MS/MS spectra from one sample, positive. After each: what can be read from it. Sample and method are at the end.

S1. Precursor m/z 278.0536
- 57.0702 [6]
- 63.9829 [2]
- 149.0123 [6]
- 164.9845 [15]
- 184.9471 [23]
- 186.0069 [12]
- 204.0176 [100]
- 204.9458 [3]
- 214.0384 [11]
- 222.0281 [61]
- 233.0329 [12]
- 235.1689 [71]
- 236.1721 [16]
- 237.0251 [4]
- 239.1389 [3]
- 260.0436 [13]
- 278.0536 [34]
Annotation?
Losses from the precursor: H2O to 260.0436, CH3NO to 233.0329, CH2O2 + H2O to 214.0384. Fragments with one fitting formula: 57.0702 C4H9+. Formula: undetermined. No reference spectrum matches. tR 1.1 min.

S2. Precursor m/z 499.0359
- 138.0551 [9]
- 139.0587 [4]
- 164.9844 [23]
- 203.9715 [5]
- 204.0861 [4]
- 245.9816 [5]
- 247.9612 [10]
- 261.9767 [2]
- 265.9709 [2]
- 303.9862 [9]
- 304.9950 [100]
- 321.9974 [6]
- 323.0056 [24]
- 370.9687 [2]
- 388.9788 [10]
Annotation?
Losses from the precursor: C6H8O6 to 323.0056. Fragments with one fitting formula: 138.0551 C7H8NO2+. Formula: undetermined. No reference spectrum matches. tR 1.3 min.

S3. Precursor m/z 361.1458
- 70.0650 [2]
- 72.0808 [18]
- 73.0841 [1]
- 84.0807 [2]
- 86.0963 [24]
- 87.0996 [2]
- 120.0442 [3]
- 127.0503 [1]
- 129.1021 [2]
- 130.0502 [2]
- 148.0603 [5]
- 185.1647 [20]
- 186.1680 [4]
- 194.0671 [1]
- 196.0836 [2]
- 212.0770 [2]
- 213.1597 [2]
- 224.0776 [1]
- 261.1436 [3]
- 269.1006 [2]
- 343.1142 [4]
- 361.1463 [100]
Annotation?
Fragments with one fitting formula: 148.0603 C5H10NO4+, 130.0502 C5H8NO3+, 129.1021 C6H13N2O+, 127.0503 C5H7N2O2+, 86.0963 C5H12N+, 84.0807 C5H10N+, 72.0808 C4H10N+, 70.0650 C4H8N+. Commonly read as 86.0963 (leucine or isoleucine immonium), though other structures fit. Formula: undetermined. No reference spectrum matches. tR 2.5 min.

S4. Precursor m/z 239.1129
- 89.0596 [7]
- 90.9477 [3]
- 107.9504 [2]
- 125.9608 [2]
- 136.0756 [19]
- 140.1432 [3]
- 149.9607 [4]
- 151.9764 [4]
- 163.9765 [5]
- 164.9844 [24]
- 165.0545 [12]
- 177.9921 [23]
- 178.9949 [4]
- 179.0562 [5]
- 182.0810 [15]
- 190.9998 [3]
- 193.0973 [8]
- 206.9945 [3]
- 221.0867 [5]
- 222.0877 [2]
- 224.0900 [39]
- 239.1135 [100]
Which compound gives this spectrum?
Tentative composition C10H15N4O3+. (p = 0.55). tR 1.9 min.
Peaks:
  m/z 89.0596 C4H9O2+ loss of C6H6N4O
  m/z 136.0756 C8H10NO+ loss of C2H5N3O2
  m/z 179.0562 C7H7N4O2+ loss of C3H8O
  m/z 182.0810 C9H12NO3+ loss of CH3N3
  m/z 224.0900 C9H12N4O3+•
  m/z 239.1135 precursor

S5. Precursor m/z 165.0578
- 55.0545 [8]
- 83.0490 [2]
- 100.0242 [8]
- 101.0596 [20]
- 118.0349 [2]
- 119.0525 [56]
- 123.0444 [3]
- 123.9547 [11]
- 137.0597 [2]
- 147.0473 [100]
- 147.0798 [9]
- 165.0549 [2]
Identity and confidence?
Tentative composition C6H13O3S+. (p = 0.58). tR 2.2 min.
Peaks:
  m/z 55.0545 C4H7+ loss of C2H6O3S
  m/z 101.0596 C5H9O2+ loss of CH4OS
  m/z 119.0525 C5H11OS+ loss of CH2O2
  m/z 147.0473 C6H11O2S+ loss of H2O

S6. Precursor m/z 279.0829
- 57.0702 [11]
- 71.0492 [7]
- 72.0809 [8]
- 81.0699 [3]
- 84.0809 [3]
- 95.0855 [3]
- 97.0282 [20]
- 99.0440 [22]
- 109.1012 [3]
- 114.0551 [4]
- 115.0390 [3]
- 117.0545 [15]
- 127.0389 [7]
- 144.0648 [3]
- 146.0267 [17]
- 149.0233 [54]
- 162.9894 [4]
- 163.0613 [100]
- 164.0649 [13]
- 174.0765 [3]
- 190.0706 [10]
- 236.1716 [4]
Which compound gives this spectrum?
Tentative composition C12H16NaO6+. This scan alone may not settle the call. tR 0.8 min.

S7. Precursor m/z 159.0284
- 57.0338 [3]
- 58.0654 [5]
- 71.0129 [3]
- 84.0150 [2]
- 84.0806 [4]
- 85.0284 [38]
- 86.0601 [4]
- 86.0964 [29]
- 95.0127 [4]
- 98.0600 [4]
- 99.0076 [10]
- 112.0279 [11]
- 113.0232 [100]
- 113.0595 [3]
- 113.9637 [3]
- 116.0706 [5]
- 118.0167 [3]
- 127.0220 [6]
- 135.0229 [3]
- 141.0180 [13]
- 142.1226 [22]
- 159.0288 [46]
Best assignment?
Losses from the precursor: H2O to 141.0180, CH2O2 to 113.0232, C2H2O3 to 85.0284. Fragments with one fitting formula: 141.0180 C6H5O4+, 113.0232 C5H5O3+, 99.0076 C4H3O3+, 85.0284 C4H5O2+. Formula: undetermined. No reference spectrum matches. tR 1.6 min.

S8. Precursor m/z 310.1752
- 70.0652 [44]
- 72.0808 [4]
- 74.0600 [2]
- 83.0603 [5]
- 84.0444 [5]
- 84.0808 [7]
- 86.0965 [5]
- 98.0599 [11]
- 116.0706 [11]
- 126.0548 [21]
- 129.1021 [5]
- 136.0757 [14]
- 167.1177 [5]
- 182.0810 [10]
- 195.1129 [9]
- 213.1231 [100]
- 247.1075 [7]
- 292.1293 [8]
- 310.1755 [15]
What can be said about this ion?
[M+H]+ of C15H23N3O4; probably Pro-Pro-Pro, O=C(O)C1CCCN1C(=O)C1CCCN1C(=O)C1CCCN1 or a near isomer. (p = 0.71). tR 2.1 min.
Possible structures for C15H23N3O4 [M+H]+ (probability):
  Pro-Pro-Pro, O=C(O)C1CCCN1C(=O)C1CCCN1C(=O)C1CCCN1: 0.71
  not listed: 0.29
Peaks:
  m/z 70.0652 C4H8N+
  m/z 72.0808 C4H10N+
  m/z 83.0603 C4H7N2+
  m/z 84.0444 C4H6NO+
  m/z 84.0808 C5H10N+
  m/z 86.0965 C5H12N+
  m/z 98.0599 C5H8NO+
  m/z 116.0706 C5H10NO2+ loss of C10H14N2O2
  m/z 126.0548 C6H8NO2+ loss of C9H16N2O2
  m/z 129.1021 C6H13N2O+ loss of C9H11NO3
  m/z 136.0757 C8H10NO+ loss of C7H14N2O3
  m/z 167.1177 C9H15N2O+ loss of C6H9NO3
  m/z 182.0810 C9H12NO3+ loss of C6H12N2O
  m/z 195.1129 C10H15N2O2+ loss of C5H9NO2
  m/z 213.1231 C10H17N2O3+ loss of C5H7NO
  m/z 247.1075 C13H15N2O3+ loss of C2H9NO
  m/z 310.1755 precursor

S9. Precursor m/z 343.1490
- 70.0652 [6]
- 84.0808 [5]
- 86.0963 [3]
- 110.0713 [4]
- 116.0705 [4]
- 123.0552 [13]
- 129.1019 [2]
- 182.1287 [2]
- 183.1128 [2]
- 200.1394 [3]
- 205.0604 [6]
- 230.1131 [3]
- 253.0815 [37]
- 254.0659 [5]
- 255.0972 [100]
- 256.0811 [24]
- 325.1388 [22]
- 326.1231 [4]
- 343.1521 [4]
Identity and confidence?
Ion C15H23N2O7+, likely [M+H]+ of C15H22N2O7; structure open. This scan alone may not settle the call. (p = 0.71). tR 2.3 min.
Peaks:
  m/z 70.0652 C4H8N+
  m/z 84.0808 C5H10N+
  m/z 123.0552 C6H7N2O+
  m/z 253.0815 C11H13N2O5+ loss of C4H10O2
  m/z 254.0659 C11H12NO6+ loss of C4H11NO
  m/z 255.0972 C11H15N2O5+ loss of C4H8O2
  m/z 256.0811 C11H14NO6+ loss of C4H9NO
  m/z 325.1388 C15H21N2O6+ loss of H2O
  m/z 343.1521 precursor

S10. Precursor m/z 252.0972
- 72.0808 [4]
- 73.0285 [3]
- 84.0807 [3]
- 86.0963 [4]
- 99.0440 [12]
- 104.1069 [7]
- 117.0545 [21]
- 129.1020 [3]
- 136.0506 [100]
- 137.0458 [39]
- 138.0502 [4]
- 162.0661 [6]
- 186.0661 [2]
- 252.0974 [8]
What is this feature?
Ion C11H14N3O4+, likely [M+H]+ of C11H13N3O4; structure open. (p = 0.82). tR 2.3 min.
Possible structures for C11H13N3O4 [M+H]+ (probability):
  O=C1CC=Nc2c1cnn2C1CC(O)C(CO)O1: 0.13
  C#Cc1cn(C2CC(O)C(CO)O2)c(=O)nc1N: 0.12
  O=c1[nH]cnc2c1ccn2C1OC(CO)CC1O: 0.05
  not listed: 0.70
Peaks:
  m/z 72.0808 C4H10N+ loss of C7H4N2O4
  m/z 99.0440 C5H7O2+ loss of C6H7N3O2
  m/z 117.0545 C5H9O3+ loss of C6H5N3O
  m/z 136.0506 C6H6N3O+ loss of C5H8O3
  m/z 162.0661 C8H8N3O+ loss of C3H6O3
  m/z 252.0974 precursor

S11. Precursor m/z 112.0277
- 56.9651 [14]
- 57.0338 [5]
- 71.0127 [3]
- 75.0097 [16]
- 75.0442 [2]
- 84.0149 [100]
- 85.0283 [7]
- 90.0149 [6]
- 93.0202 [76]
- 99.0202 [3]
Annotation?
Formula: undetermined. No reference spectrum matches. tR 1.4 min.

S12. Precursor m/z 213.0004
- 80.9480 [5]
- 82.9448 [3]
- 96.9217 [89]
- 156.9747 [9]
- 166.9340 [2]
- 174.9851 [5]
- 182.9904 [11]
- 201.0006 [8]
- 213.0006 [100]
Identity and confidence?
Likely inorganic or metal-containing ion. (p = 0.65). tR 0.6 min.

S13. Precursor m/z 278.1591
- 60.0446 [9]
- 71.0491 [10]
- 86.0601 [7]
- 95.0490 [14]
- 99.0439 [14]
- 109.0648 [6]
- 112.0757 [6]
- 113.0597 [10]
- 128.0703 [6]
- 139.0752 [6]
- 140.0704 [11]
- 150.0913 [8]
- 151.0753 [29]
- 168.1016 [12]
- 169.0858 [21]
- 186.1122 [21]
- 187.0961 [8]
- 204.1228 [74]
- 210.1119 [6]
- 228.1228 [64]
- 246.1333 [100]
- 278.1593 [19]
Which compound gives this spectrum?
Tentative composition C12H24NO6+. (p = 0.53). tR 2.1 min.
Possible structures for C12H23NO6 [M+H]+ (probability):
  CCC1OC(NC(C)=O)(OC)C(OC)C(OC)C1O: 0.07
  beta-anthropyranose, COC1C(O)OC(C)C(NC(=O)CC(C)(C)O)C1O: 0.03
  not listed: 0.90
Peaks:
  m/z 60.0446 C2H6NO+
  m/z 71.0491 C4H7O+
  m/z 86.0601 C4H8NO+ loss of C8H16O5
  m/z 95.0490 C6H7O+ loss of C6H17NO5
  m/z 99.0439 C5H7O2+ loss of C7H17NO4
  m/z 109.0648 C7H9O+ loss of C5H15NO5
  m/z 112.0757 C6H10NO+ loss of C6H14O5
  m/z 113.0597 C6H9O2+ loss of C6H15NO4
  m/z 128.0703 C6H10NO2+ loss of C6H14O4
  m/z 139.0752 C8H11O2+ loss of C4H13NO4
  m/z 140.0704 C7H10NO2+ loss of C5H14O4
  m/z 150.0913 C9H12NO+ loss of C3H12O5
  m/z 151.0753 C9H11O2+ loss of C3H13NO4
  m/z 168.1016 C9H14NO2+ loss of C3H10O4
  m/z 169.0858 C9H13O3+ loss of C3H11NO3
  m/z 186.1122 C9H16NO3+ loss of C3H8O3
  m/z 187.0961 C9H15O4+ loss of C3H9NO2
  m/z 204.1228 C9H18NO4+ loss of C3H6O2
  m/z 210.1119 C11H16NO3+ loss of CH8O3
  m/z 228.1228 C11H18NO4+ loss of CH6O2
  m/z 246.1333 C11H20NO5+ loss of CH4O
  m/z 278.1593 precursor

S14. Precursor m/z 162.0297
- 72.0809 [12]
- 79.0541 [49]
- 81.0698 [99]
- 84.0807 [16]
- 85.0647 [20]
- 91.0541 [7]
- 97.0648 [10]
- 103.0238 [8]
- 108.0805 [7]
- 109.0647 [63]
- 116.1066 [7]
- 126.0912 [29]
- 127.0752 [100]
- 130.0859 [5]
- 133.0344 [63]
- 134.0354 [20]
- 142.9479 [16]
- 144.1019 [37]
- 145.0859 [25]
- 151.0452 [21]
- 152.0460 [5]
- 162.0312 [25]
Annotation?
Fragments with one fitting formula: 97.0648 C6H9O+, 91.0541 C7H7+, 85.0647 C5H9O+, 81.0698 C6H9+, 79.0541 C6H7+. Formula: undetermined. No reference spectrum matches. tR 0.6 min.

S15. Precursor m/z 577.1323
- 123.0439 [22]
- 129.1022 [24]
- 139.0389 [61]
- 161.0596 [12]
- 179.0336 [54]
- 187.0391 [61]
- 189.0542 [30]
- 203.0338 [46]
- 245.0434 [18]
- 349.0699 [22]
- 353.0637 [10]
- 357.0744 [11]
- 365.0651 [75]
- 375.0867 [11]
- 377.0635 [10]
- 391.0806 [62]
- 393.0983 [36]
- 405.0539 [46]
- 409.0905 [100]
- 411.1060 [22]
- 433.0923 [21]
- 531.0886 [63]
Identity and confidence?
Fragments with one fitting formula: 139.0389 C7H7O3+, 129.1022 C6H13N2O+, 123.0439 C7H7O2+. Formula: undetermined. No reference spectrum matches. tR 2.3 min.

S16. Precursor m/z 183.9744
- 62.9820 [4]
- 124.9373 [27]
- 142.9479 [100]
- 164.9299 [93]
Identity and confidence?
Likely inorganic or metal-containing ion. (p = 0.65). tR 0.6 min.

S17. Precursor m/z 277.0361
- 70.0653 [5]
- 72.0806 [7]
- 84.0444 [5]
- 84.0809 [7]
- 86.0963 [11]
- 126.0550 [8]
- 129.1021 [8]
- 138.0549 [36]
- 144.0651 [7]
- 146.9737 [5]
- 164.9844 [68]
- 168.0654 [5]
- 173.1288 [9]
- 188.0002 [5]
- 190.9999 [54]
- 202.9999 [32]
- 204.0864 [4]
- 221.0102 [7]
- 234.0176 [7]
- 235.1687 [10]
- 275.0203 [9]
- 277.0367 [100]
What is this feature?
Fragments with one fitting formula: 138.0549 C7H8NO2+, 84.0444 C4H6NO+, 72.0806 C4H10N+, 70.0653 C4H8N+. Formula candidates: C13H10ClN2O3+ 0.35; C12H10N2O4P+ 0.13. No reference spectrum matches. tR 2.2 min.

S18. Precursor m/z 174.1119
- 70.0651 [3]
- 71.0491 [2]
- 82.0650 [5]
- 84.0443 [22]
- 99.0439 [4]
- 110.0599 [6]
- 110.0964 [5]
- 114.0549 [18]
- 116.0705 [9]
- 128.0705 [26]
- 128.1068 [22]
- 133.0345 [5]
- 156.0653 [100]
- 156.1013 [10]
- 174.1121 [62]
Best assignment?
Ion C8H16NO3+, likely [M+H]+ of C8H15NO3; structure open. tR 0.9 min.

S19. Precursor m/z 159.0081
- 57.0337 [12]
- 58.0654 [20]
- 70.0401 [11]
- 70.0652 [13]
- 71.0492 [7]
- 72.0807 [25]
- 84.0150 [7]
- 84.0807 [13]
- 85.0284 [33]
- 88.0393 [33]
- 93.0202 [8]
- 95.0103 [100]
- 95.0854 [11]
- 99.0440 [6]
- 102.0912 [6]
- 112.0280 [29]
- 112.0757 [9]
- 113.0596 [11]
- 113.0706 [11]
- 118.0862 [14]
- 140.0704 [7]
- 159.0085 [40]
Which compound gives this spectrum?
Fragments with one fitting formula: 85.0284 C4H5O2+, 70.0401 C2H4N3+. Formula: undetermined. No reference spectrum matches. tR 0.8 min.

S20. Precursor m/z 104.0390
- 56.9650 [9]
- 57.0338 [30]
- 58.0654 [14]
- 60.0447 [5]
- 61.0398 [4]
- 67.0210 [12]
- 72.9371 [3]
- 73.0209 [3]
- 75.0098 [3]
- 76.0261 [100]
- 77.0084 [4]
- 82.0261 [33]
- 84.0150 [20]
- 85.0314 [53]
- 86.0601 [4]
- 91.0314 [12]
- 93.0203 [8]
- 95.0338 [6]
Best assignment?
Fragments with one fitting formula: 58.0654 C3H8N+. Formula: undetermined. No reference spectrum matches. tR 1.9 min.

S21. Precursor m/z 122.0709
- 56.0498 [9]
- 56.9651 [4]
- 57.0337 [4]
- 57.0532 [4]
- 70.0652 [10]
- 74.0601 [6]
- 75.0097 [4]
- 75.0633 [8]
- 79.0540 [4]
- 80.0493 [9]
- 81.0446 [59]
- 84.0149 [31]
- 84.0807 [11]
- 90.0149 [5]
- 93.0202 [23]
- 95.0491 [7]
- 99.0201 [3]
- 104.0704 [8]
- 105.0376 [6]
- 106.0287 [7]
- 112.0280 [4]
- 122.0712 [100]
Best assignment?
Tentative composition C6H8N3+. tR 0.7 min.

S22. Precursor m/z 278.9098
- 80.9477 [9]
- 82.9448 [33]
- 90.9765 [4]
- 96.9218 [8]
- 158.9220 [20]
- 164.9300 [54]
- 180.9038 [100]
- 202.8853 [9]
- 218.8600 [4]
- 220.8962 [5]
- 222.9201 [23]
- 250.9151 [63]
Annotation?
Likely inorganic or metal-containing ion. (p = 0.65). tR 0.6 min.

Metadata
Species: Mandrillus sphinx
Instrument: Q Exactive
Method: LC-MS/MS, Q Exactive, DDA
Material: feces
Extract: 50% methanol
Title: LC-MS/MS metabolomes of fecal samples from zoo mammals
